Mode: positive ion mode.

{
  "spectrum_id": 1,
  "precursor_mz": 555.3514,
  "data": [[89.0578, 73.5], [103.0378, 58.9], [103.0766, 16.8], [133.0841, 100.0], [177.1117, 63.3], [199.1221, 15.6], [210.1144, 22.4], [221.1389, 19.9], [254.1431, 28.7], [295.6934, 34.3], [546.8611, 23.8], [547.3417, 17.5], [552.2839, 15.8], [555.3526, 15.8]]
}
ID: Tentative composition C30H51O9+. This scan alone may not settle the call. Some main peaks are unassigned, so the spectrum may be mixed. Retention time: 3.5 min.

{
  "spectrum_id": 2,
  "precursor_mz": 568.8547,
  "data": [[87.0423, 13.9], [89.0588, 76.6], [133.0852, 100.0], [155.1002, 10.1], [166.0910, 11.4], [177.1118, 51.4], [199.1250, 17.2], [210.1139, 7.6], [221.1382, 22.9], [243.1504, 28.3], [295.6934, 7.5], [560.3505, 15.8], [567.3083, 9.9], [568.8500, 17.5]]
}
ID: Small ions: 89.0588 C4H9O2+. No confident formula. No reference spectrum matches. Retention time: 3.5 min.

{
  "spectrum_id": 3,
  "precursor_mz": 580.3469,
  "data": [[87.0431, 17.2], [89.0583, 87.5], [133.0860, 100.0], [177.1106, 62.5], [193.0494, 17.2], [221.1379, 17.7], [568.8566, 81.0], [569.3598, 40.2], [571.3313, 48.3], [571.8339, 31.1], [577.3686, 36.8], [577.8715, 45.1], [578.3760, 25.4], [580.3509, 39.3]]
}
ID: Small ions: 133.0860 C6H13O3+, 87.0431 C4H7O2+. No confident formula. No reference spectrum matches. Retention time: 3.5 min.

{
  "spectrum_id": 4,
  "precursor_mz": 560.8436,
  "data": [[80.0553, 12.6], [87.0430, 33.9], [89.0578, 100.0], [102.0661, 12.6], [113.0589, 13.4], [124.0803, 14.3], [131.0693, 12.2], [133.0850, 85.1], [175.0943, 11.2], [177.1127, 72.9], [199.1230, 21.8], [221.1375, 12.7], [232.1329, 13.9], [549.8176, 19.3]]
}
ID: Small ions: 87.0430 C4H7O2+. No confident formula. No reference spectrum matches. Retention time: 3.5 min.

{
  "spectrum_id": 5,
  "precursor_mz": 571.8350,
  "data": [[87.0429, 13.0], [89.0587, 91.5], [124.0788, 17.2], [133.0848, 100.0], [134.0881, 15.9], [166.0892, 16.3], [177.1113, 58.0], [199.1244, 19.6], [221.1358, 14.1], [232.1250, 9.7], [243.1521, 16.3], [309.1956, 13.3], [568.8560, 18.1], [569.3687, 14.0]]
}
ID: Small ions: 89.0587 C4H9O2+, 87.0429 C4H7O2+. No confident formula. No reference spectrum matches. Retention time: 3.5 min.

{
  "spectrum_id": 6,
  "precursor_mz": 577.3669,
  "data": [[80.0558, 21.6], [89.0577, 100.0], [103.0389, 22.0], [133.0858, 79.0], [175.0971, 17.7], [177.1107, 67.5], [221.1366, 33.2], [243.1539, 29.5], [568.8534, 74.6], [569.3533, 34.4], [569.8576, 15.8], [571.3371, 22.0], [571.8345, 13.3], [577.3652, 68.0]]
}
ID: Small ions: 103.0389 C4H7O3+. No confident formula. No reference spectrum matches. Retention time: 3.5 min.

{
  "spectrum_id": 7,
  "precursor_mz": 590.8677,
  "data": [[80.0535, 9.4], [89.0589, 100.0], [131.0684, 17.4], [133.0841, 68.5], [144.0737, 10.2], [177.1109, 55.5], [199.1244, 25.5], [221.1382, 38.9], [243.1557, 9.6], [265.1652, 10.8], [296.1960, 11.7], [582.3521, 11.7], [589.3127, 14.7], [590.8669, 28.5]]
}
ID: Small ions: 89.0589 C4H9O2+. No confident formula. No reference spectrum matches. Retention time: 3.6 min.

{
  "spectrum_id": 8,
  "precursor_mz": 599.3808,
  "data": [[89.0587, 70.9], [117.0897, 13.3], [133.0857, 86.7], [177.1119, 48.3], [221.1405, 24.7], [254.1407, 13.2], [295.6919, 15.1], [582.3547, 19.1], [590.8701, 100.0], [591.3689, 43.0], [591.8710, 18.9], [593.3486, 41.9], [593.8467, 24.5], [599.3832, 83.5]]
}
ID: Neutral losses: NH3 to 582.3547. Small ions: 89.0587 C4H9O2+. No confident formula. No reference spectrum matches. Retention time: 3.6 min.

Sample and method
Organism or sample type: Homo sapiens
Mass spectrometer: maXis
Study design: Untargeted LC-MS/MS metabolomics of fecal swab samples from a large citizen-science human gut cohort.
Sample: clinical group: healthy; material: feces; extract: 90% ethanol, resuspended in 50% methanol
Dataset: AmericanGut3K dataset
